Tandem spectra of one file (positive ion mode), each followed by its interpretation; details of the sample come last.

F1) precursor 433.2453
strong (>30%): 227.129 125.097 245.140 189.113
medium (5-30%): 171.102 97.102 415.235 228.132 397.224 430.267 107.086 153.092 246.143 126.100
Probably not a sample metabolite as such: magnesium adduct ion, MgC18H39N3O5S+. RT = 4.8 min

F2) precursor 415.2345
strong (>30%): 125.097 [C8H13O+] 97.102 [C7H13+] 189.113 [C9H17O4+] 227.129 [C12H19O4+ (loss of C9H16O4)] 415.236 [C21H35O8+ (precursor)] 171.102 [C9H15O3+]
medium (5-30%): 230.121 83.086 [C6H11+] 253.196 [C19H25+ (loss of C2H10O8)] 214.180 107.086 [C8H11+] 216.106 271.207 [C19H27O+ (loss of C2H8O7)] 135.081 [C9H11O+]
Composition C21H35O8+; not identified further. A better scan would help confirm this. RT = 4.9 min

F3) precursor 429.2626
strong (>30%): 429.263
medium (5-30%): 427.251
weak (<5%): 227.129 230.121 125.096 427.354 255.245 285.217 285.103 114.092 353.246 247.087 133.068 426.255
Composition C24H38NaO5+; not identified further. A better scan would help confirm this. RT = 4.9 min

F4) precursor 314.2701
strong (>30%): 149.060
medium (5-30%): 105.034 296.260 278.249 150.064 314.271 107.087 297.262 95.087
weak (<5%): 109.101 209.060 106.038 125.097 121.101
Composition C18H36NO3+; not identified further. RT = 4.9 min

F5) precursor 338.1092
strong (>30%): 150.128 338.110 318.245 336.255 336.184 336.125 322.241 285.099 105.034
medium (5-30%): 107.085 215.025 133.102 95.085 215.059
Fragments with one fitting formula: 150.128 C10H16N+. RT = 4.9 min

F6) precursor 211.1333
strong (>30%): 105.034 [C7H5O+ (loss of C5H14O2)] 149.060 [C9H9O2+ (loss of C3H10O)]
medium (5-30%): 95.051 77.040 [C6H5+ (loss of C6H14O3)] 106.038 147.119 91.055 [C7H7+ (loss of C5H12O3)] 105.071 [C8H9+ (loss of C4H10O3)] 119.086 [C9H11+ (loss of C3H8O3)] 93.070 [C7H9+ (loss of C5H10O3)]
weak (<5%): 95.086 [C7H11+ (loss of C5H8O3)] 181.052 150.062 84.962
Ion C12H19O3+, likely [M+H]+ of C12H18O3; structure open. RT = 4.9 min

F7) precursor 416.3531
strong (>30%): 416.354 [C27H46NO2+ (precursor)]
medium (5-30%): 161.133 [C12H17+] 273.222 [C19H29O+ (loss of C8H17NO)] 398.343 [C27H44NO+ (loss of H2O)] 242.212 [C14H28NO2+ (loss of C13H18)] 255.211 [C19H27+ (loss of C8H19NO2)] 272.186 414.325 295.145 228.196 [C13H26NO2+ (loss of C14H20)] 399.345
weak (<5%): 182.191 [C12H24N+] 147.116 [C11H15+] 274.225
[M+H]+ of C27H45NO2; best candidate, uncertain: Tomatidine, CC1CCC2(NC1)OC1CC3C4CCC5CC(O)CCC5(C)C4CCC3(C)C1C2C. Class: Steroids and steroid derivatives. RT = 5.0 min.
Ranked candidates for C27H45NO2 [M+H]+: Tomatidine, CC1CCC2(NC1)OC1CC3C4CCC5CC(O)CCC5(C)C4CCC3(C)C1C2C, p=0.58; CC1=C(CCC(C)CN)OC2CC3C4CCC5CC(O)CCC5(C)C4CCC3(C)C12, p=0.07; something else, p=0.35

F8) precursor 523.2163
strong (>30%): 523.216 [C24H36NaO11+ (precursor)] 463.195 521.307 521.341 520.302 403.173 520.338
medium (5-30%): 464.198 261.111 262.114 343.152 [C18H24NaO5+ (loss of C6H12O6)] 117.070 [C9H9+] 201.128 [C14H17O+] 143.087 [C11H11+]
Ion C24H36NaO11+, likely [M+Na]+ of C24H36O11; structure open. RT = 5.0 min

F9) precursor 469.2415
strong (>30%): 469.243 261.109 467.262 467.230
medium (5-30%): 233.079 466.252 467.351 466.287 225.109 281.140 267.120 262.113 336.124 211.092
Unassigned. RT = 5.0 min

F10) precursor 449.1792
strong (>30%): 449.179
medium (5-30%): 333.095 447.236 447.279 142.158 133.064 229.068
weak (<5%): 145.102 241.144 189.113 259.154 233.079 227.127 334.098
Fragments with one fitting formula: 142.158 C9H20N+. RT = 5.1 min

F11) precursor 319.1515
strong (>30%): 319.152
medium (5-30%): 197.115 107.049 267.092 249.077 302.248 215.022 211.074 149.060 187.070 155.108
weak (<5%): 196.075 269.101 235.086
Best ion formula, uncertain: C16H24NaO5+. The call may need more than this one scan. RT = 5.1 min

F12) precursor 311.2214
strong (>30%): 237.101 149.060 [C9H9O2+ (loss of C9H22O2)] 309.203 105.034 [C7H5O+] 141.127 [C9H17O+ (loss of C9H14O3)]
medium (5-30%): 219.091 119.085 [C9H11+ (loss of C9H20O4)] 309.255 107.049 [C7H7O+] 105.072 91.055 [C7H7+] 165.093 149.095 [C10H13O+ (loss of C8H18O3)] 163.076 [C10H11O2+ (loss of C8H20O2)]
Best ion formula, uncertain: C18H31O4+. RT = 5.1 min

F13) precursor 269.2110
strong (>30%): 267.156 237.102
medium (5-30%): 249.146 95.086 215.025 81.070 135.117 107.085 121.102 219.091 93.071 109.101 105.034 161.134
Fragments with one fitting formula: 135.117 C10H15+, 121.102 C9H13+, 109.101 C8H13+, 95.086 C7H11+, 93.071 C7H9+, 81.070 C6H9+. RT = 5.1 min

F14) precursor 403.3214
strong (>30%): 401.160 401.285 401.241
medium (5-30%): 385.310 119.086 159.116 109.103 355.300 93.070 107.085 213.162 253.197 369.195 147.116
Best ion formula, uncertain: C26H43O3+. RT = 5.1 min

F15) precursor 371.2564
strong (>30%): 355.263 371.253
medium (5-30%): 356.267 145.101 [C11H13+] 213.163 [C16H21+ (loss of C8H14O3)] 254.203 119.086 [C9H11+] 159.116 [C12H15+] 185.132 [C14H17+ (loss of C10H18O3)] 245.154 [C16H21O2+ (loss of C8H14O)] 199.148 [C15H19+ (loss of C9H16O3)] 239.178 [C18H23+ (loss of C6H12O3)] 227.178 [C17H23+ (loss of C7H12O3)] 147.117 [C11H15+]
Composition C24H35O3+; not identified further. Class: Steroids and steroid derivatives. RT = 5.1 min

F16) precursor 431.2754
strong (>30%): 431.275 [C24H40NaO5+ (precursor)]
medium (5-30%): 429.278 355.263 429.231
weak (<5%): 356.266 125.096 [C8H13O+] 227.129 [C12H19O4+] 107.084 411.224 357.270 109.101 [C8H13+] 242.213 245.140 [C12H21O5+ (loss of C12H19Na)] 189.113 [C9H17O4+]
Best ion formula, uncertain: C24H40NaO5+. A better scan would help confirm this. RT = 5.2 min

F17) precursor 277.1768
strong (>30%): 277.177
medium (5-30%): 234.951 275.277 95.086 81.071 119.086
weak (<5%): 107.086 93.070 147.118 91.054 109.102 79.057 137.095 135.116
Composition C17H25O3+; not identified further. A better scan would help confirm this. RT = 5.2 min

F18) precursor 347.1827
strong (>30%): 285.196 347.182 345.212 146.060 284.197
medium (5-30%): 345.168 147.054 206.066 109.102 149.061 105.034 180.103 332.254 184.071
Best ion formula, uncertain: C20H27O5+. A better scan would help confirm this. RT = 5.3 min

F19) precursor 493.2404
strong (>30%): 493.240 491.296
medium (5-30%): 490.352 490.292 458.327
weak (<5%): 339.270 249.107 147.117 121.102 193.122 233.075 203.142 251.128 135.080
Best ion formula, uncertain: C24H38NaO9+. A better scan would help confirm this. RT = 5.3 min

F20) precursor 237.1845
strong (>30%): 105.034 [C7H5O+ (loss of C8H20O)]
medium (5-30%): 163.076 81.070 [C6H9+ (loss of C9H16O2)] 151.112 [C10H15O+ (loss of C5H10O)] 133.101 [C10H13+ (loss of C5H12O2)] 95.049 [C6H7O+ (loss of C9H18O)] 179.003 77.039 [C6H5+ (loss of C9H20O2)]
weak (<5%): 227.061 91.055 [C7H7+ (loss of C8H18O2)] 109.068 93.071 [C7H9+ (loss of C8H16O2)] 119.085 [C9H11+ (loss of C6H14O2)] 79.055 [C6H7+ (loss of C9H18O2)]
Ion C15H25O2+, likely [M+H]+ of C15H24O2; structure open. A better scan would help confirm this. RT = 5.3 min

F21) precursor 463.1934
strong (>30%): 463.193 [C22H32NaO9+ (precursor)]
medium (5-30%): 347.110 [C16H20NaO7+ (loss of C6H12O2)] 461.250 461.284
weak (<5%): 348.112 233.078 243.083 460.332 166.071 460.237 227.126 125.096 [C8H13O+] 135.115 261.108 [C13H18NaO4+]
Ion C22H32NaO9+, likely [M+Na]+ of C22H32O9; structure open. A better scan would help confirm this. RT = 5.3 min

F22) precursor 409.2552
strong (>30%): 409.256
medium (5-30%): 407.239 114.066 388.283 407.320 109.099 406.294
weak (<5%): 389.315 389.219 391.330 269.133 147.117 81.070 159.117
Unassigned. RT = 5.3 min

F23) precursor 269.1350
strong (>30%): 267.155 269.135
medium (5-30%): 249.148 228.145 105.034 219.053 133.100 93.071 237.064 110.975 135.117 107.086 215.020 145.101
Fragments with one fitting formula: 107.086 C8H11+, 93.071 C7H9+. RT = 5.4 min

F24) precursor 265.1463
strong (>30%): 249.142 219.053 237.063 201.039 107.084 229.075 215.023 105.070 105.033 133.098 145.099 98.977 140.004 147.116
Not annotated. RT = 5.4 min

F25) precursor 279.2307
strong (>30%): 277.176
medium (5-30%): 224.125 107.084 [C8H11+ (loss of C10H20O2)] 95.085 [C7H11+ (loss of C11H20O2)] 93.070 [C7H9+ (loss of C11H22O2)] 81.070 [C6H9+ (loss of C12H22O2)] 109.101 [C8H13+ (loss of C10H18O2)] 121.101 [C9H13+ (loss of C9H18O2)] 79.055 [C6H7+] 105.068 [C8H9+ (loss of C10H22O2)] 133.101 [C10H13+ (loss of C8H18O2)] 91.054 [C7H7+ (loss of C11H24O2)] 147.116 [C11H15+ (loss of C7H16O2)] 119.084 [C9H11+ (loss of C9H20O2)]
Composition C18H31O2+; not identified further. A better scan would help confirm this. RT = 5.4 min

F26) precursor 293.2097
strong (>30%): 224.200 107.049 [C7H7O+ (loss of C11H22O2)]
medium (5-30%): 149.095 [C10H13O+ (loss of C8H16O2)] 107.086 [C8H11+ (loss of C10H18O3)] 95.050 [C6H7O+ (loss of C12H22O2)] 121.101 [C9H13+ (loss of C9H16O3)] 95.086 [C7H11+ (loss of C11H18O3)] 225.204 105.069 [C8H9+ (loss of C10H20O3)] 109.101 [C8H13+ (loss of C10H16O3)] 131.085 [C10H11+ (loss of C8H18O3)] 83.086 [C6H11+] 145.100 [C11H13+ (loss of C7H16O3)] 197.012
Composition C18H29O3+; not identified further. A better scan would help confirm this. RT = 5.4 min

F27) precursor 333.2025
strong (>30%): 149.059 [C9H9O2+ (loss of C11H20O2)] 105.034 [C7H5O+] 333.202 [C20H29O4+ (precursor)]
medium (5-30%): 95.085 [C7H11+] 109.101 [C8H13+] 331.188 81.071 [C6H9+] 121.101 [C9H13+] 135.116 [C10H15+ (loss of C10H14O4)] 107.086 [C8H11+] 125.095 [C8H13O+] 93.069 [C7H9+] 119.085 [C9H11+] 219.053
Best ion formula, uncertain: C20H29O4+. A better scan would help confirm this. RT = 5.5 min

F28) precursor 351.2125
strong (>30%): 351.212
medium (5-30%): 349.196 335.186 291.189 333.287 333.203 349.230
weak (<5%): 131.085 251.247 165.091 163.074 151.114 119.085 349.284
Precursor loses H2O to 333.203, C2H4O2 to 291.189. RT = 5.5 min

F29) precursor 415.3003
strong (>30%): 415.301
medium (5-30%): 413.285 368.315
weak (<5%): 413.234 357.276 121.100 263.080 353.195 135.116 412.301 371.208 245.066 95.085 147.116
Unassigned. RT = 5.5 min

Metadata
Sample origin: Homo sapiens
MS platform: impact
Preparation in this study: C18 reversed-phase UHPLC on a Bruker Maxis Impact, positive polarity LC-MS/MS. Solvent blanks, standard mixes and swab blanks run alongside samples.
Material: Stool
Method: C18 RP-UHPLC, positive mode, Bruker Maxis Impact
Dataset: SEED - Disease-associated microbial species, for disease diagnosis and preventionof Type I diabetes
